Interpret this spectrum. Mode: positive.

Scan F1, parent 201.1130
> 84.905	17
> 87.996	16
> 94.066	15 = C6H8N+ loss of C5H5N3
> 115.886	15
> 119.060	39 = C7H7N2+ loss of C4H6N2
> 150.980	23
> 159.067	26 = C8H7N4+ loss of C3H6
> 159.091	30 = C10H11N2+ loss of CH2N2
> 159.969	18
> 160.076	24
> 160.087	119 = C9H10N3+ loss of C2H3N
> 161.047	17
> 161.083	35 = C8H9N4+ loss of C3H4
> 161.095	43 = C9H11N3+•
> 162.091	64 = C8H10N4+•
> 162.114	18
> 174.103	88 = C10H12N3+ loss of HCN
> 178.004	145
> 184.045	106
> 184.086	27 = C11H10N3+ loss of NH3
> 201.114	999 = precursor
What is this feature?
Ion formula probably C11H13N4+. Estimated probability 0.65. Observed at 705 s.

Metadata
Acquired on: Q Exactive
This injection: method: C18 reversed-phase UHPLC, Q Exactive, LC-MS/MS; run type: standard; material: Sigma chemical standard mixture
Dataset: ONR - Primary - Standards
